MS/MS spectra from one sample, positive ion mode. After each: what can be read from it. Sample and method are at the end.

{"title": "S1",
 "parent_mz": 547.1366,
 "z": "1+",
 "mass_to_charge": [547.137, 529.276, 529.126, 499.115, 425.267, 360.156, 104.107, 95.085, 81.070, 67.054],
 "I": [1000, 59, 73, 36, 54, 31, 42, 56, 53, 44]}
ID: Neutral losses: H2O to 529.126. By mass alone: 104.107 C5H14NO+, 95.085 C7H11+, 81.070 C6H9+, 67.054 C5H7+. Possible markers: 104.107 (choline). Formula: undetermined. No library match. Eluted at 4.8 min.

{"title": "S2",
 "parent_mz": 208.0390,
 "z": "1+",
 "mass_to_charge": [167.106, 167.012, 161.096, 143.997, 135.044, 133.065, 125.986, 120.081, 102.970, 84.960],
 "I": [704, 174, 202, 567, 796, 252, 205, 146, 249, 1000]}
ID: Formula: undetermined. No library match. Eluted at 4.9 min.

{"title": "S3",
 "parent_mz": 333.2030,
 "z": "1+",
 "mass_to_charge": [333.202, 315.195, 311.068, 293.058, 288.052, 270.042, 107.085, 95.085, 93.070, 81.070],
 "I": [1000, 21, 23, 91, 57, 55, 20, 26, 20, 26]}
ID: Likely formula C18H30O4 ([M+Na]+, ion C18H30NaO4+). Confidence 0.84. Eluted at 4.9 min.
Peak assignments: 81.070 C6H9+; 93.070 C7H9+; 95.085 C7H11+; 107.085 C8H11+; 333.202 C18H30NaO4+ (precursor)

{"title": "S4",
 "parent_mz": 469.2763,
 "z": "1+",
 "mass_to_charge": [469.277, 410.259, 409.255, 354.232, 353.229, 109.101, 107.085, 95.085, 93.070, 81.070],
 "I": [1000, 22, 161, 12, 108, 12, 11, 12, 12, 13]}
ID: Best ion formula, uncertain: C23H42NaO8+. Confidence 0.56. Eluted at 4.9 min.
Peak assignments: 81.070 C6H9+; 93.070 C7H9+; 95.085 C7H11+; 107.085 C8H11+; 109.101 C8H13+; 353.229 C18H34NaO5+; 409.255 C21H38NaO6+ (loss of C2H4O2); 469.277 C23H42NaO8+ (precursor)

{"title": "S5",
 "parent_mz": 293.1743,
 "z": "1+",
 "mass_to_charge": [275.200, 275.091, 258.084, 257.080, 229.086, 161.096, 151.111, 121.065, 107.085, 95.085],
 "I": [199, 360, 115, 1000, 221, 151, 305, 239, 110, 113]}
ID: Ion formula C17H25O4+; adduct and structure open. This scan alone may not settle the call. Much of the strong signal is not assigned to this ion. Eluted at 4.9 min.

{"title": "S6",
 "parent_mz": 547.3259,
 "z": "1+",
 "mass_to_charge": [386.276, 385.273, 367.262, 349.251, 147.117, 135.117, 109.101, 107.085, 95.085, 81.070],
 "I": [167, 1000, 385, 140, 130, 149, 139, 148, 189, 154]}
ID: Likely formula C31H46O8 ([M+H]+, ion C31H47O8+). Confidence 0.85. Eluted at 4.9 min.
Peak assignments: 81.070 C6H9+; 95.085 C7H11+; 107.085 C8H11+; 109.101 C8H13+; 135.117 C10H15+; 147.117 C11H15+; 349.251 C25H33O+; 367.262 C25H35O2+; 385.273 C25H37O3+

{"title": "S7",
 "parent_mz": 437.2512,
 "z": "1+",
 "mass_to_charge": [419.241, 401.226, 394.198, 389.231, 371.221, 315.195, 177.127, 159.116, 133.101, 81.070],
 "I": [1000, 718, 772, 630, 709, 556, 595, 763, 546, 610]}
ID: Neutral losses: H2O to 419.241. Ranked ion formulas (unconfirmed): C24H37O7+, score 0.78. If C24H37O7+: assigned ions: 419.241 C24H35O6+, 389.231 C23H33O5+, 371.221 C23H31O4+, 315.195 C20H27O3+, 177.127 C12H17O+, 159.116 C12H15+, 133.101 C10H13+, 81.070 C6H9+. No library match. Eluted at 5.0 min.

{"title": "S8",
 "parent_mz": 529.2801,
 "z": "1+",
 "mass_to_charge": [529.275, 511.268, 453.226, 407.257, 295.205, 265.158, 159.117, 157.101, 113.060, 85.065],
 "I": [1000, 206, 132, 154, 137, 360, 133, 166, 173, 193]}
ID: Ranked ion formulas (unconfirmed): C30H41O8+, score 0.59; C31H37N4O4+, score 0.37. If C30H41O8+: assigned ions: 511.268 C30H39O7+, 453.226 C27H33O6+, 407.257 C27H35O3+, 295.205 C21H27O+, 265.158 C19H21O+, 159.117 C12H15+, 157.101 C12H13+, 113.060 C6H9O2+, 85.065 C5H9O+. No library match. Eluted at 5.0 min.

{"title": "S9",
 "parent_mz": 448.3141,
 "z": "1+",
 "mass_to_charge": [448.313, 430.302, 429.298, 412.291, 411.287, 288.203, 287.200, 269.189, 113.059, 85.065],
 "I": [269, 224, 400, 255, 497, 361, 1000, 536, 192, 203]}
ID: Ion formula C27H43O5+; adduct and structure open. The selected precursor is its M+1 isotope peak. Confidence 0.98. Eluted at 5.0 min.

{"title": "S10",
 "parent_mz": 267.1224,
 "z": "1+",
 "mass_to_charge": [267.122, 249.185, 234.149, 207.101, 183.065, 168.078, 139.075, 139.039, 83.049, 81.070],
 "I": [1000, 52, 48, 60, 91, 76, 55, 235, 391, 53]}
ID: Likely formula C14H18O5 ([M+H]+, ion C14H19O5+). Confidence 0.87. Eluted at 5.0 min.
Peak assignments: 81.070 C6H9+; 83.049 C5H7O+; 139.039 C7H7O3+; 139.075 C8H11O2+; 168.078 C9H12O3+•; 183.065 C9H11O4+ (loss of C5H8O); 207.101 C12H15O3+ (loss of C2H4O2); 267.122 C14H19O5+ (precursor)

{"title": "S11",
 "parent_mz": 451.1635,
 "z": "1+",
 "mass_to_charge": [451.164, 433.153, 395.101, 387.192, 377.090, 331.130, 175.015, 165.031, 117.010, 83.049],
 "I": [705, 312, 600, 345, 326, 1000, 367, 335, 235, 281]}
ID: Best ion formula, uncertain: C19H33O8P2+. Confidence 0.61. Eluted at 5.0 min.
Peak assignments: 83.049 C5H7O+; 165.031 C5H10O4P+; 175.015 C6H8O4P+; 377.090 C15H23O7P2+ (loss of C4H10O); 395.101 C15H25O8P2+ (loss of C4H8); 433.153 C19H31O7P2+ (loss of H2O); 451.164 C19H33O8P2+ (precursor)

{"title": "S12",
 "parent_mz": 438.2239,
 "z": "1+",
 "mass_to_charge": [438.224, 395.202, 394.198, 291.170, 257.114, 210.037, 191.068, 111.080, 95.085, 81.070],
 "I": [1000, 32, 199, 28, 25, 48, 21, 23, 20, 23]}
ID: Likely formula C24H33NO5 ([M+Na]+, ion C24H33NNaO5+). Confidence 0.76. Eluted at 5.0 min.
Peak assignments: 81.070 C6H9+; 95.085 C7H11+; 111.080 C7H11O+; 191.068 C9H12NaO3+; 210.037 C7H9NNaO5+; 257.114 C14H18NaO3+; 394.198 C22H29NNaO4+ (loss of C2H4O); 438.224 C24H33NNaO5+ (precursor)

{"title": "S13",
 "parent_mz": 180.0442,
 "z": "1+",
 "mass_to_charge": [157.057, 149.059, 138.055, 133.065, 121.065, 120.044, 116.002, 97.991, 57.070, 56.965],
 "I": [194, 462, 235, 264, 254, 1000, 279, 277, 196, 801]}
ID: By mass alone: 57.070 C4H9+. Formula: undetermined. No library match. Eluted at 5.0 min.

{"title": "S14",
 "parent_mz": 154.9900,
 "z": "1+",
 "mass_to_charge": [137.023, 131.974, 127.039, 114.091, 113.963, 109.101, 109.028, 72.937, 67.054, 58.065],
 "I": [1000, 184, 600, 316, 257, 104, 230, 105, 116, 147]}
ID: Reads as iron adduct ion (FeC4H7N2O+). This scan alone may not settle the call. Confidence 0.91. Eluted at 5.1 min.

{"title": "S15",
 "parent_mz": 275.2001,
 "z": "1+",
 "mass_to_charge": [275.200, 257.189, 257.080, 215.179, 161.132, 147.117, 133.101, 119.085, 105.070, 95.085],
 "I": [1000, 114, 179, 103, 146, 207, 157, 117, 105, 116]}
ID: Neutral losses: H2O to 257.189, C2H4O2 to 215.179. By mass alone: 161.132 C12H17+, 147.117 C11H15+, 133.101 C10H13+, 119.085 C9H11+, 105.070 C8H9+, 95.085 C7H11+. Formula: undetermined. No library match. Eluted at 5.1 min.

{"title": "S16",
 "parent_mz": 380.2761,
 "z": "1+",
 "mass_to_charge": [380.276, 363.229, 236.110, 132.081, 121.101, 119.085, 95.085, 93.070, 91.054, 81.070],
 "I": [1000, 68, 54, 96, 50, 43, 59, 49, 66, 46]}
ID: By mass alone: 132.081 C9H10N+, 119.085 C9H11+, 95.085 C7H11+, 93.070 C7H9+, 91.054 C7H7+, 81.070 C6H9+. Possible markers: 91.054 (benzyl or tropylium). Formula: undetermined. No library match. Eluted at 5.1 min.

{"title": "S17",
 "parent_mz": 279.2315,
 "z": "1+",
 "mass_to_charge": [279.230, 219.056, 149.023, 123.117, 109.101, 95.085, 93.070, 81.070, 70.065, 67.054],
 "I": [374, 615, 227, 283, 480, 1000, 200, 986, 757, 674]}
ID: By mass alone: 123.117 C9H15+, 109.101 C8H13+, 95.085 C7H11+, 93.070 C7H9+, 81.070 C6H9+, 70.065 C4H8N+, 67.054 C5H7+. Possible markers: 70.065 (proline immonium). Formula: undetermined. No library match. Eluted at 5.1 min.

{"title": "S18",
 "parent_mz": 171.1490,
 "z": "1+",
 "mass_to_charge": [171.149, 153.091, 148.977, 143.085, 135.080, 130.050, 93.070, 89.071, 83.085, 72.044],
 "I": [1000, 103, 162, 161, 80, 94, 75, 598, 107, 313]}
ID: Likely formula C9H18N2O ([M+H]+, ion C9H19N2O+). Confidence 0.88. Eluted at 5.1 min.
Peak assignments: 72.044 C3H6NO+ (loss of C6H13N); 83.085 C6H11+ (loss of C3H8N2O); 89.071 C3H9N2O+ (loss of C6H10); 93.070 C7H9+ (loss of C2H10N2O); 171.149 C9H19N2O+ (precursor)

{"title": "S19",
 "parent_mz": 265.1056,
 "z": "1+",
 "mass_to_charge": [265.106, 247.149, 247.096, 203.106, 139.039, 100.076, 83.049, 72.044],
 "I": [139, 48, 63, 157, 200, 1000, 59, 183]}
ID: Best ion formula, uncertain: C14H17O5+. This scan alone may not settle the call. Much of the strong signal is not assigned to this ion. Eluted at 5.1 min.

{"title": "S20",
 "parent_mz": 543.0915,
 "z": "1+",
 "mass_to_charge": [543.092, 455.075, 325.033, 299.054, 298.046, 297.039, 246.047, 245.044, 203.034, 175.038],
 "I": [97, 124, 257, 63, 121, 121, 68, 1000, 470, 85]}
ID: Likely formula C29H18O11 ([M+H]+, ion C29H19O11+). Confidence 0.89. Eluted at 5.1 min.
Peak assignments: 175.038 C10H7O3+; 203.034 C11H7O4+; 245.044 C13H9O5+; 297.039 C16H9O6+; 298.046 C16H10O6+•; 299.054 C16H11O6+; 325.033 C17H9O7+; 455.075 C26H15O8+ (loss of C3H4O3); 543.092 C29H19O11+ (precursor)

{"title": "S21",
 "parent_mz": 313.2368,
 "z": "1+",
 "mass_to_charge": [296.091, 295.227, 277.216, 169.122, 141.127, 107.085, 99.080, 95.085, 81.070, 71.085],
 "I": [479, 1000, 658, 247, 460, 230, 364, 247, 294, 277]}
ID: Likely formula C18H32O4 ([M+H]+, ion C18H33O4+). Confidence 0.75. Eluted at 5.1 min.
Peak assignments: 71.085 C5H11+; 81.070 C6H9+; 95.085 C7H11+; 99.080 C6H11O+; 107.085 C8H11+; 141.127 C9H17O+; 169.122 C10H17O2+; 277.216 C18H29O2+ (loss of 2 H2O); 295.227 C18H31O3+ (loss of H2O)

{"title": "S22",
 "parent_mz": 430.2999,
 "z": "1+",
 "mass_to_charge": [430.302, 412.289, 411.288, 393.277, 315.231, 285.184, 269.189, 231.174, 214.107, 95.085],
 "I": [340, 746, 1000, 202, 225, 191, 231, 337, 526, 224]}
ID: Neutral losses: H2O to 412.289. By mass alone: 95.085 C7H11+. Formula: undetermined. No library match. Eluted at 5.1 min.

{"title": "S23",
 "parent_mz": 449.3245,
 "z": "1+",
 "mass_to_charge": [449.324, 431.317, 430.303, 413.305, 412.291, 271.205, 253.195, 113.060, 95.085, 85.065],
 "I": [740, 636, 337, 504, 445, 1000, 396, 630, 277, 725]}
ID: Likely formula C27H44O5 ([M+H]+, ion C27H45O5+). Confidence 0.89. Eluted at 5.2 min.
Peak assignments: 85.065 C5H9O+; 95.085 C7H11+; 113.060 C6H9O2+; 271.205 C19H27O+; 413.305 C27H41O3+ (loss of 2 H2O); 449.324 C27H45O5+ (precursor)

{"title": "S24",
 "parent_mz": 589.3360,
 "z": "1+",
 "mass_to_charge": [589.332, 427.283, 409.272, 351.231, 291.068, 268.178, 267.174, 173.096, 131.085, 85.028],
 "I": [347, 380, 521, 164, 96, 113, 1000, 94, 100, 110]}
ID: Likely formula C33H48O9 ([M+H]+, ion C33H49O9+). Confidence 0.88. Eluted at 5.2 min.
Peak assignments: 85.028 C4H5O2+; 131.085 C10H11+; 173.096 C12H13O+; 267.174 C19H23O+; 351.231 C24H31O2+; 409.272 C27H37O3+; 427.283 C27H39O4+; 589.332 C33H49O9+ (precursor)

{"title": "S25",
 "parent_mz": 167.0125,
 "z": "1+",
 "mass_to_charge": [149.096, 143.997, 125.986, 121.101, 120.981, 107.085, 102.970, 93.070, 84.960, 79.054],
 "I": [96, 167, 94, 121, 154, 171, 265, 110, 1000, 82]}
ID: Reads as calcium adduct ion (CaC5H7N2O2+). Confidence 0.54. Eluted at 5.2 min.

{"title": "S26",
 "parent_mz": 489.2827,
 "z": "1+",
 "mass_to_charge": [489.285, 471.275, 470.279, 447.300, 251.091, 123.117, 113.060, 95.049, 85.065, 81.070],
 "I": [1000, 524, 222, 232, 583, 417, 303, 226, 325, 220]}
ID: Best ion formula, uncertain: C28H41O7+. Confidence 0.81. Eluted at 5.2 min.
Peak assignments: 81.070 C6H9+; 85.065 C5H9O+; 95.049 C6H7O+; 113.060 C6H9O2+; 123.117 C9H15+; 251.091 C13H15O5+; 489.285 C28H41O7+ (precursor)

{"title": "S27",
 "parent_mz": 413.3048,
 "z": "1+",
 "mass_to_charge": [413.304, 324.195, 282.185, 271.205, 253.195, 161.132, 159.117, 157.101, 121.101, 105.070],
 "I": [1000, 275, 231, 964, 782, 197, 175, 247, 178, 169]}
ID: Likely formula C27H40O3 ([M+H]+, ion C27H41O3+). Confidence 0.80. Eluted at 5.2 min.
Peak assignments: 105.070 C8H9+; 157.101 C12H13+; 159.117 C12H15+; 161.132 C12H17+; 253.195 C19H25+; 271.205 C19H27O+; 413.304 C27H41O3+ (precursor)
Structure candidates for C27H40O3 [M+H]+, most likely first: Episceptrumgenin, C=C1CCC2(OC1)OC1CC3C4CC=C5CC(O)CCC5(C)C4CCC3(C)C1C2C 0.16; C=C1CCC2(OC1)OC1CC3C4CC=C5CCCC(O)C5(C)C4CCC3(C)C1C2C 0.11; something else 0.73

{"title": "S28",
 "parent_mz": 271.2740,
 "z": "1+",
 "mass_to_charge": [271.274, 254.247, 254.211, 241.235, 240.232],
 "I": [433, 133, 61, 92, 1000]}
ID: Tentatively N-[3-(methylamino)propyl]dodecanamide, CCCCCCCCCCCC(=O)NCCCNC or a related isomer (C16H34N2O, [M+H]+). Confidence 0.66. Eluted at 5.2 min.
Peak assignments: 240.232 C15H30NO+ (loss of CH5N); 254.247 C16H32NO+ (loss of NH3); 271.274 C16H35N2O+ (precursor)
Structure candidates for C16H34N2O [M+H]+, most likely first: N-[3-(methylamino)propyl]dodecanamide, CCCCCCCCCCCC(=O)NCCCNC 0.66; something else 0.34

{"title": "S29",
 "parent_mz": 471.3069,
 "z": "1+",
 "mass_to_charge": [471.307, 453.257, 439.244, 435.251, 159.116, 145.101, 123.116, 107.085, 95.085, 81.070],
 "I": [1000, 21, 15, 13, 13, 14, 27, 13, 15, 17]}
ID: Likely formula C27H44O5 ([M+Na]+, ion C27H44NaO5+). Confidence 0.85. Eluted at 5.2 min.
Peak assignments: 81.070 C6H9+; 95.085 C7H11+; 107.085 C8H11+; 123.116 C9H15+; 145.101 C11H13+; 159.116 C12H15+; 471.307 C27H44NaO5+ (precursor)

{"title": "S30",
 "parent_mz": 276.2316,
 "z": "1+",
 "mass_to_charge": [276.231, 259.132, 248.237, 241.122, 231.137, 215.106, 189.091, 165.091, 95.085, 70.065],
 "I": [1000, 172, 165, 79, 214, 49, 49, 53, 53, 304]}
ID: Best ion formula, uncertain: C18H30NO+. Confidence 0.85. Eluted at 5.2 min.
Peak assignments: 70.065 C4H8N+; 95.085 C7H11+; 248.237 C17H30N+ (loss of CO); 276.231 C18H30NO+ (precursor)

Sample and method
Sample origin: Alternaria
Mass spectrometer: Q Exactive
Method: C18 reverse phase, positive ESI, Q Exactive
Material: fungal culture extract
Extract: ethyl acetate
Time: 3 weeks
Data set: Chemical and Genetic Fungal Diversity
